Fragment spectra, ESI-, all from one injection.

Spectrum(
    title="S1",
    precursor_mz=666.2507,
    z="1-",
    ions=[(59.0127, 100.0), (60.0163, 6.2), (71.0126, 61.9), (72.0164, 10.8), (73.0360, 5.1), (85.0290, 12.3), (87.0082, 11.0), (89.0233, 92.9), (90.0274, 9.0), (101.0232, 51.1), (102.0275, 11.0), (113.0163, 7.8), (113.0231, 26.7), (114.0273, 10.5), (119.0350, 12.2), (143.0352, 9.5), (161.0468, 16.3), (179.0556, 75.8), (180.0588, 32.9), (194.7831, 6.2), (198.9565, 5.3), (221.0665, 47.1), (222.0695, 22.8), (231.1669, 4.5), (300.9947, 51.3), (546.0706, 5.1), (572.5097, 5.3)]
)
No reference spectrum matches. No confident formula. The spectrum may be mixed. Elutes at 88 s. CE 40.

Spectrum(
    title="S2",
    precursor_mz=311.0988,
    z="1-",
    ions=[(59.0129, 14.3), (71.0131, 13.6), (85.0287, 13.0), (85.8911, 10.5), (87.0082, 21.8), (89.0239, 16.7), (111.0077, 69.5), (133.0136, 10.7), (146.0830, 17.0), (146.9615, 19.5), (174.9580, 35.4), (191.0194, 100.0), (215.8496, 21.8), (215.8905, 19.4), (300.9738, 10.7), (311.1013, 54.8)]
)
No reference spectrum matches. No confident formula. The spectrum may be mixed. Elutes at 111 s. CE 40.

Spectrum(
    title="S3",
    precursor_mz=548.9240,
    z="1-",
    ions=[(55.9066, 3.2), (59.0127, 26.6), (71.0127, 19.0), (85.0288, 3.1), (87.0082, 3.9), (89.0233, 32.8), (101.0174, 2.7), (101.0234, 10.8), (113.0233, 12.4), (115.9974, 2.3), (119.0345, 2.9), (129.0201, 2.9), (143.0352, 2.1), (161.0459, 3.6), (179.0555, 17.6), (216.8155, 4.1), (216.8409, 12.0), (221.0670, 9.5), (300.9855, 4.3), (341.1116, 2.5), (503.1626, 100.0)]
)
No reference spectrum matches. No confident formula. The spectrum may be mixed. Elutes at 107 s. CE 40.

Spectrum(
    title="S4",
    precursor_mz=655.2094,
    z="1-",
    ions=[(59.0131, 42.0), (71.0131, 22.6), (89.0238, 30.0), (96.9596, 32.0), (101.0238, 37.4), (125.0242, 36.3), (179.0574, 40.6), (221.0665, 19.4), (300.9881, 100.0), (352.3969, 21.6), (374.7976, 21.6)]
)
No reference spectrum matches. No confident formula. Elutes at 93 s. CE 40.

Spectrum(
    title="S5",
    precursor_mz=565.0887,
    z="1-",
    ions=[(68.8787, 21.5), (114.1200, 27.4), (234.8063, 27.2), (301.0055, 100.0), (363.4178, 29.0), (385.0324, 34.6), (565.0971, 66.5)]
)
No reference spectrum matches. Formula candidates: C30H17N2O10- (score 0.19, explains 44%). Elutes at 107 s. CE 40.

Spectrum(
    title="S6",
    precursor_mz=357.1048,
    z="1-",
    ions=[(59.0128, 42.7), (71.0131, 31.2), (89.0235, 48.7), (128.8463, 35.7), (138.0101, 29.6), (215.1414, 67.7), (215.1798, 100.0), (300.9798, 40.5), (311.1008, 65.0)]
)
Tentative composition C12H21O12-. Another ion of the same compound would help confirm this. Elutes at 116 s. CE 40.

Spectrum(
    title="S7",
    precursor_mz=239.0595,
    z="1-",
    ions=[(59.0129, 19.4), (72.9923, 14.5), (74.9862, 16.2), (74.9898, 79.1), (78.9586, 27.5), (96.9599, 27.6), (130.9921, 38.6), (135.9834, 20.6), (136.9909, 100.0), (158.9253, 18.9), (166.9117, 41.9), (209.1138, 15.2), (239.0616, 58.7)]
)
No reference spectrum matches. No confident formula. The spectrum may be mixed. Elutes at 117 s. CE 40.

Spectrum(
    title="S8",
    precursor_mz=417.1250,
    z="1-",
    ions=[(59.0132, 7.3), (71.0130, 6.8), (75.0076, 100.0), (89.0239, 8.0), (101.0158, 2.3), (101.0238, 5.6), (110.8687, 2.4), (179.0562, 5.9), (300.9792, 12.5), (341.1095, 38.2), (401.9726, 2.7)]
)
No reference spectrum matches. No confident formula. Elutes at 89 s. CE 40.

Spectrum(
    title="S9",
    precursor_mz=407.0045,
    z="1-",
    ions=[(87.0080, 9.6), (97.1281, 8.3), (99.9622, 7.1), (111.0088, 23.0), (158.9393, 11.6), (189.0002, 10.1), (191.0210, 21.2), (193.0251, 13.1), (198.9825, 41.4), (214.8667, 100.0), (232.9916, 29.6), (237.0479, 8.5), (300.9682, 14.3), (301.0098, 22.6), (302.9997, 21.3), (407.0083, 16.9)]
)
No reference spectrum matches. No confident formula. Elutes at 130 s. CE 40.

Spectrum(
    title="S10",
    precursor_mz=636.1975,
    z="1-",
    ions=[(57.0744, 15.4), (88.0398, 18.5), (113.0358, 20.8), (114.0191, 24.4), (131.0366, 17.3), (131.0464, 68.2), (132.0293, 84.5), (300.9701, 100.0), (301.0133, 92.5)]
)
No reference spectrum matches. No confident formula. Elutes at 91 s. CE 40.

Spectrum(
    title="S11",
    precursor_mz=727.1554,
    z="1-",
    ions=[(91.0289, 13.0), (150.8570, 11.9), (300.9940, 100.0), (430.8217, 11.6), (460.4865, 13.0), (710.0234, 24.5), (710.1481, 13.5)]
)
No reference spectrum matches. Formula candidates: C31H35O18S- (score 0.13, explains 42%). Elutes at 105 s. CE 40.

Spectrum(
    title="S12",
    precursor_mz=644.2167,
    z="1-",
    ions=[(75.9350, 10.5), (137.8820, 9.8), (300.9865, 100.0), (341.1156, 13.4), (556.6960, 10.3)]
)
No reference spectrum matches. Formula candidates: C32H38NO11S- (score 0.31, explains 59%). Elutes at 82 s. CE 40.

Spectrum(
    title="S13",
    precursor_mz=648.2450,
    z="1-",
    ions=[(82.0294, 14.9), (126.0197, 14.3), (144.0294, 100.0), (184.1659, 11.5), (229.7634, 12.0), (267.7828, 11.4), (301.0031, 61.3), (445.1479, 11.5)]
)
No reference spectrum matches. No confident formula. The spectrum may be mixed. Elutes at 89 s. CE 40.

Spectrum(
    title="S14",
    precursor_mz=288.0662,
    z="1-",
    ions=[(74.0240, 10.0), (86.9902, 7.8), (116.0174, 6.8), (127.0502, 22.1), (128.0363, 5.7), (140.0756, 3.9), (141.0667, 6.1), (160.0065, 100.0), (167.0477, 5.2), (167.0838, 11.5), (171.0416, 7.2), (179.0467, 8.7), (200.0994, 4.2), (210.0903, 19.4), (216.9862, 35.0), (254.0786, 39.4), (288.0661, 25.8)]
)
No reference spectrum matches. No confident formula. Elutes at 119 s. CE 40.

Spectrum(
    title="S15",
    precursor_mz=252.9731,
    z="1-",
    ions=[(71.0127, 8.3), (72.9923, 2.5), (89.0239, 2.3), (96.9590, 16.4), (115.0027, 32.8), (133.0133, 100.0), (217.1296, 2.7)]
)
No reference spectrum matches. No confident formula. The spectrum may be mixed. Elutes at 105 s. CE 40.

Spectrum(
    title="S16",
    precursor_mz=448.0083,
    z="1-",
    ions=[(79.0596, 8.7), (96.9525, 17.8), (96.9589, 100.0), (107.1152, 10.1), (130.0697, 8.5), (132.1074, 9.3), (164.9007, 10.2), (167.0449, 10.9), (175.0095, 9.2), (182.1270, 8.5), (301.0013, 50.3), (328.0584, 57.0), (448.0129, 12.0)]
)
Likely inorganic or metal-containing ion. This scan alone may not settle the call. Confidence 0.78. Elutes at 119 s. CE 40.

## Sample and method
Source: Triticum aestivum
Acquired on: Thermo Q Exactive HF-X Orbitrap
Extract: 80% methanol
Strain: Zhengmai 7698
Method: negative polarity, C18
Material: grain
Sample metadata: chromatography: Reversed phase; Thermo Hypersil GOLD C18 (100 x 2.1mm, 1.9um); cultivar: ZM7698
Study: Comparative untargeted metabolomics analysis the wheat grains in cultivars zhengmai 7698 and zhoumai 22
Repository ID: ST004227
